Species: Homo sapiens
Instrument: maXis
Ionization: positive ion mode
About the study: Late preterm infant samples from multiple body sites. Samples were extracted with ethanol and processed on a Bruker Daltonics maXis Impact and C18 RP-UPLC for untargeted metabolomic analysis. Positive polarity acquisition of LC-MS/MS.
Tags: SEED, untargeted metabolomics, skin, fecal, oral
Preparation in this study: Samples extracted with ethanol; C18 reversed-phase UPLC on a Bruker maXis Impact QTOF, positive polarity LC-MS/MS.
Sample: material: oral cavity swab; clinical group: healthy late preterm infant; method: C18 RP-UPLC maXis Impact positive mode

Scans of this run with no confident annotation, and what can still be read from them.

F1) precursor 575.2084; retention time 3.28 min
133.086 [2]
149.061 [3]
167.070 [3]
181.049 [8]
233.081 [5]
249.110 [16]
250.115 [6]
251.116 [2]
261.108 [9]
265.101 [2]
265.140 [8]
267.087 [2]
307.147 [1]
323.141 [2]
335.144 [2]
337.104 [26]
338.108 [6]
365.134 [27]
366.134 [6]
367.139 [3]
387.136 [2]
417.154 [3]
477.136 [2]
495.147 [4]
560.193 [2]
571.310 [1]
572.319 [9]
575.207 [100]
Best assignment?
Likely Lyoniside, COc1cc(C2c3c(cc(OC)c(O)c3OC)CC(CO)C2COC2OCC(O)C(O)C2O)cc(OC)c1O or a close isomer (C27H36O12, [M+Na]+). A better scan would help confirm this.
Peak assignments: m/z 575.207 C27H36NaO12+ precursor; m/z 387.136 C19H24NaO7+; m/z 365.134 C20H22NaO5+; m/z 337.104 C18H18NaO5+; m/z 335.144 C16H24NaO6+; m/z 323.141 C24H19O+; m/z 265.140 C13H22NaO4+; m/z 261.108 C13H18NaO4+; m/z 149.061 C9H9O2+; m/z 133.086 C6H13O3+
Possible structures for C27H36O12 [M+Na]+ (probability): 0.23 Lyoniside, COc1cc(C2c3c(cc(OC)c(O)c3OC)CC(CO)C2COC2OCC(O)C(O)C2O)cc(OC)c1O; 0.04 COc1cc(C2c3c(cc(OC)c(OC4OCC(O)C(O)C4O)c3OC)CC(CO)C2CO)cc(OC)c1O; 0.73 something else

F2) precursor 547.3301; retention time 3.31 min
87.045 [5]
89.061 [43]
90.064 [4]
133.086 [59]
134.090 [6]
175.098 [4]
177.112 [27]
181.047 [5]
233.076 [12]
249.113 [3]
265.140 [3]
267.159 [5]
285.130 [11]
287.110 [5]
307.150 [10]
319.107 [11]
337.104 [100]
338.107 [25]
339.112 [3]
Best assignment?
Composition C24H51O13+; not identified further.

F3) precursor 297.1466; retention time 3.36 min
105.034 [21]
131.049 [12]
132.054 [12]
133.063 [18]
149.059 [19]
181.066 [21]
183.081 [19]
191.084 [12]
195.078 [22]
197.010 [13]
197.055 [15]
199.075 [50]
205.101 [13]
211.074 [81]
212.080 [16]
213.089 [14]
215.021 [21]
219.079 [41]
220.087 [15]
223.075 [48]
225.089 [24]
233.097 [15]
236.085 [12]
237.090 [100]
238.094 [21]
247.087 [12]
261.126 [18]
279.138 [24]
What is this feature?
Likely formula C19H20O3 ([M+H]+, ion C19H21O3+).
Peak assignments: m/z 279.138 C19H19O2+ (loss of H2O); m/z 261.126 C19H17O+ (loss of 2 H2O); m/z 237.090 C16H13O2+ (loss of C3H8O); m/z 233.097 C17H13O+ (loss of C2H8O2); m/z 225.089 C15H13O2+ (loss of C4H8O); m/z 223.075 C15H11O2+ (loss of C4H10O); m/z 219.079 C16H11O+ (loss of C3H10O2); m/z 213.089 C14H13O2+ (loss of C5H8O); m/z 211.074 C14H11O2+ (loss of C5H10O); m/z 205.101 C16H13+ (loss of C3H8O3); m/z 199.075 C13H11O2+ (loss of C6H10O); m/z 191.084 C15H11+; m/z 183.081 C13H11O+; m/z 181.066 C13H9O+; m/z 149.059 C9H9O2+; m/z 133.063 C9H9O+; m/z 131.049 C9H7O+; m/z 105.034 C7H5O+

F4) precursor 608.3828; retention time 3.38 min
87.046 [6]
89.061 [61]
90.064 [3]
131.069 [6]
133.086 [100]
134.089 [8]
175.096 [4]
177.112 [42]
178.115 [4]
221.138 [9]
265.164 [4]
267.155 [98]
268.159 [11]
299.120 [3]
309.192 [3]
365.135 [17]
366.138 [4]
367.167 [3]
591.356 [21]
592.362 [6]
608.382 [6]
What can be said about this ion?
[M+NH4]+ of C26H54O14, probably HO-PEG13-OH, OCCOCCOCCOCCOCCOCCOCCOCCOCCOCCOCCOCCOCCO.
Peak assignments: m/z 608.382 C26H58NO14+ precursor; m/z 591.356 C26H55O14+ (loss of NH3); m/z 265.164 C12H25O6+; m/z 221.138 C10H21O5+; m/z 177.112 C8H17O4+; m/z 175.096 C8H15O4+; m/z 133.086 C6H13O3+; m/z 131.069 C6H11O3+; m/z 89.061 C4H9O2+; m/z 87.046 C4H7O2+
Possible structures for C26H54O14 [M+NH4]+ (probability): 0.72 HO-PEG13-OH, OCCOCCOCCOCCOCCOCCOCCOCCOCCOCCOCCOCCOCCO; 0.28 something else

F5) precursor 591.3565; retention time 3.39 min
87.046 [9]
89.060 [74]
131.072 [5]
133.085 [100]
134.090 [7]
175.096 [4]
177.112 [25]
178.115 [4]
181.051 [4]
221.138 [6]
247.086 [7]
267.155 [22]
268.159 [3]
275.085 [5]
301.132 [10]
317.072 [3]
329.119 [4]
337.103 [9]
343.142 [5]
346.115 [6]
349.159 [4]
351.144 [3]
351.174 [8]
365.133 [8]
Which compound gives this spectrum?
[M+H]+ of C26H54O14, probably HO-PEG13-OH, OCCOCCOCCOCCOCCOCCOCCOCCOCCOCCOCCOCCOCCO.
Peak assignments: m/z 365.133 C11H25O13+; m/z 221.138 C10H21O5+; m/z 177.112 C8H17O4+; m/z 133.085 C6H13O3+; m/z 131.072 C6H11O3+; m/z 89.060 C4H9O2+
Possible structures for C26H54O14 [M+H]+ (probability): 0.76 HO-PEG13-OH, OCCOCCOCCOCCOCCOCCOCCOCCOCCOCCOCCOCCOCCO; 0.24 something else

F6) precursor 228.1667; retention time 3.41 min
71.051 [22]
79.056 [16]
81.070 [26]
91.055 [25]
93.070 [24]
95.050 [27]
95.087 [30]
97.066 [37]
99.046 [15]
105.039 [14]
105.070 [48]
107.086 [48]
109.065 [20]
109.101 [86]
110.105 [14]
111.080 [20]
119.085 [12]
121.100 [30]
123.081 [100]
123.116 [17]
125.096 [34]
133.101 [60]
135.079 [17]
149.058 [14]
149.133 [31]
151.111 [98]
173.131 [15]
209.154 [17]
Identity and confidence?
Likely formula C13H22O3 ([M+H]+, ion C13H23O3+). What was isolated is the M+1 isotope of that ion.

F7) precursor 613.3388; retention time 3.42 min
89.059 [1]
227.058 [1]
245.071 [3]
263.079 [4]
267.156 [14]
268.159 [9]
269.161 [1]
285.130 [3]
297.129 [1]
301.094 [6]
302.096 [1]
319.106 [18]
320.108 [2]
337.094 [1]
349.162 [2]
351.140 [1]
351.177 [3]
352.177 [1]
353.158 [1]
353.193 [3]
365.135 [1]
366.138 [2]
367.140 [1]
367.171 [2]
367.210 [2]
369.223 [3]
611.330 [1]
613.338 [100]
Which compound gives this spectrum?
Ion formula probably C26H54NaO14+. This ion alone may not settle the call.

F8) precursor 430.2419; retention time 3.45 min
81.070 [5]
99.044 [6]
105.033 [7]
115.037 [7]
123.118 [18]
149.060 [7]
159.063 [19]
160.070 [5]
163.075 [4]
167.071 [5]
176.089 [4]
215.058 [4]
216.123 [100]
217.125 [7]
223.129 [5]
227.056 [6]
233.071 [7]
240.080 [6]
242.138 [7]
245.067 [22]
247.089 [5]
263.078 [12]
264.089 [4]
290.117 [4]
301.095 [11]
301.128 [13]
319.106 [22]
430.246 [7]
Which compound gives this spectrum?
Likely formula C21H35NO8 ([M+H]+, ion C21H36NO8+). A better scan would help confirm this.
Peak assignments: m/z 430.246 C21H36NO8+ precursor; m/z 301.128 C14H21O7+; m/z 301.095 C13H17O8+; m/z 263.078 C10H15O8+; m/z 245.067 C10H13O7+; m/z 242.138 C12H20NO4+; m/z 227.056 C10H11O6+; m/z 216.123 C10H18NO4+; m/z 167.071 C9H11O3+; m/z 159.063 C7H11O4+; m/z 149.060 C9H9O2+; m/z 123.118 C9H15+; m/z 115.037 C5H7O3+; m/z 105.033 C7H5O+; m/z 99.044 C5H7O2+; m/z 81.070 C6H9+
Possible structures for C21H35NO8 [M+H]+ (probability): 0.25 COC(=O)CCC(=O)OCCN1C(C)(C)CC(OC(=O)CCC(=O)OC)CC1(C)C; 0.05 CC1(C)CC(OC(=O)CCCC(=O)O)CC(C)(C)N1CCOC(=O)CCCC(=O)O (in silico); 0.70 something else

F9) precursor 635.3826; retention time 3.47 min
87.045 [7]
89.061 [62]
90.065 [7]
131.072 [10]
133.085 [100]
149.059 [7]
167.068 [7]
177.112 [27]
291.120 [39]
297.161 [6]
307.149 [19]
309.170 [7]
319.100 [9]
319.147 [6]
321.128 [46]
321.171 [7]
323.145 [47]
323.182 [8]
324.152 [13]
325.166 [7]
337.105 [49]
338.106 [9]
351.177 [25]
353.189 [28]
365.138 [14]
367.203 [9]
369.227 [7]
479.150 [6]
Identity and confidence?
[M+H]+ of C28H58O15, probably HO-PEG14-OH, OCCOCCOCCOCCOCCOCCOCCOCCOCCOCCOCCOCCOCCOCCO.
Peak assignments: m/z 325.166 C17H25O6+; m/z 321.171 C18H25O5+; m/z 309.170 C17H25O5+; m/z 307.149 C24H19+; m/z 297.161 C23H21+; m/z 291.120 C16H19O5+; m/z 177.112 C8H17O4+; m/z 149.059 C9H9O2+; m/z 133.085 C6H13O3+; m/z 131.072 C6H11O3+; m/z 89.061 C4H9O2+; m/z 87.045 C4H7O2+
Possible structures for C28H58O15 [M+H]+ (probability): 0.77 HO-PEG14-OH, OCCOCCOCCOCCOCCOCCOCCOCCOCCOCCOCCOCCOCCOCCO; 0.23 something else

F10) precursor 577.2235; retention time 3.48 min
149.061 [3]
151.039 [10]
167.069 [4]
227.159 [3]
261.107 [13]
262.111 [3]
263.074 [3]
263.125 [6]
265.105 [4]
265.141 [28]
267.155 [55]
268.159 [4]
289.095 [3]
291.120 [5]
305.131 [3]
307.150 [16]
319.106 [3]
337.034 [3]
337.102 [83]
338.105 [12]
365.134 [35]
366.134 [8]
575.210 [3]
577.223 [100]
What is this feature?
Tentatively Ssioriside, COc1cc(CC(CO)C(COC2OCC(O)C(O)C2O)Cc2cc(OC)c(O)c(OC)c2)cc(OC)c1O or a related isomer (C27H38O12, [M+Na]+). This ion alone may not settle the call.
Peak assignments: m/z 577.223 C27H38NaO12+ precursor; m/z 365.134 C20H22NaO5+; m/z 337.102 C18H18NaO5+; m/z 267.155 C13H24NaO4+; m/z 261.107 C13H18NaO4+; m/z 151.039 C8H7O3+

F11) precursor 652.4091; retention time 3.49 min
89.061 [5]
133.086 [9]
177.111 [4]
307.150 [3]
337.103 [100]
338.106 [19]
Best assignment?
Ion formula probably C28H62NO15+.

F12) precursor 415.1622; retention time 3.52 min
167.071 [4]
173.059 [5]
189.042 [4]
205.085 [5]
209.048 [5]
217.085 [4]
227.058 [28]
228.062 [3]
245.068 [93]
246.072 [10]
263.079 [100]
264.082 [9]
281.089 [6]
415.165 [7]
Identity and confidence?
Ion formula probably C19H27O10+. Possibly formed in the source. Some main peaks are unassigned, so the spectrum may be mixed.

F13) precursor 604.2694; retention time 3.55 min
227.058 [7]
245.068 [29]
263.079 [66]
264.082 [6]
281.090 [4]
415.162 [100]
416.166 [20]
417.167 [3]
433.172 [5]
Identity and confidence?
Ion formula probably C30H39N5NaO7+. This ion alone may not settle the call.

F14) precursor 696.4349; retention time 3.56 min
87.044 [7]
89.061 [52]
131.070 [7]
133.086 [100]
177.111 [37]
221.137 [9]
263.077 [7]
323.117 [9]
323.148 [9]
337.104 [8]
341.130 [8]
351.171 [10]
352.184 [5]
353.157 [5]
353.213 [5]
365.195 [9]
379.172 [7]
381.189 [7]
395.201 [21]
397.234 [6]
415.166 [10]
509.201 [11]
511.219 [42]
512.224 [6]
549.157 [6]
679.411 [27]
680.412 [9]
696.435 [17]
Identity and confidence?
Likely HO-PEG15-OH, OCCOCCOCCOCCOCCOCCOCCOCCOCCOCCOCCOCCOCCOCCOCCO or a close isomer (C30H62O16, [M+NH4]+).
Peak assignments: m/z 696.435 C30H66NO16+ precursor; m/z 679.411 C30H63O16+ (loss of NH3); m/z 511.219 C18H39O16+; m/z 365.195 C20H29O6+; m/z 351.171 C26H23O+; m/z 323.148 C17H23O6+; m/z 263.077 C10H15O8+; m/z 221.137 C10H21O5+; m/z 177.111 C8H17O4+; m/z 133.086 C6H13O3+; m/z 131.070 C6H11O3+; m/z 89.061 C4H9O2+; m/z 87.044 C4H7O2+
Possible structures for C30H62O16 [M+NH4]+ (probability): 0.43 HO-PEG15-OH, OCCOCCOCCOCCOCCOCCOCCOCCOCCOCCOCCOCCOCCOCCOCCO; 0.57 something else

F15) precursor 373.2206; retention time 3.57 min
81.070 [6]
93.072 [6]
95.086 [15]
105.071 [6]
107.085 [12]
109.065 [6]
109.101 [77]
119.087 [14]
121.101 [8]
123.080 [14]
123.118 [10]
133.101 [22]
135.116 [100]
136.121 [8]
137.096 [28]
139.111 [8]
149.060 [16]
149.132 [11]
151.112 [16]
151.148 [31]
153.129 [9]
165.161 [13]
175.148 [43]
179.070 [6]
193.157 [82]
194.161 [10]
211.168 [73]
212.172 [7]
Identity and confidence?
Likely formula C19H32O7 ([M+H]+, ion C19H33O7+).
Peak assignments: m/z 211.168 C13H23O2+; m/z 193.157 C13H21O+; m/z 179.070 C10H11O3+; m/z 175.148 C13H19+; m/z 153.129 C10H17O+; m/z 151.148 C11H19+; m/z 151.112 C10H15O+; m/z 149.132 C11H17+; m/z 149.060 C9H9O2+; m/z 139.111 C9H15O+; m/z 137.096 C9H13O+; m/z 135.116 C10H15+; m/z 133.101 C10H13+; m/z 123.118 C9H15+; m/z 123.080 C8H11O+; m/z 121.101 C9H13+; m/z 119.087 C9H11+; m/z 109.101 C8H13+; m/z 109.065 C7H9O+; m/z 107.085 C8H11+; m/z 105.071 C8H9+; m/z 95.086 C7H11+; m/z 81.070 C6H9+
Possible structures for C19H32O7 [M+H]+ (probability): 0.12 CC1=CC(=O)CC(C)(C)C1CCC(C)OC1OC(CO)C(O)C(O)C1O; 0.88 something else
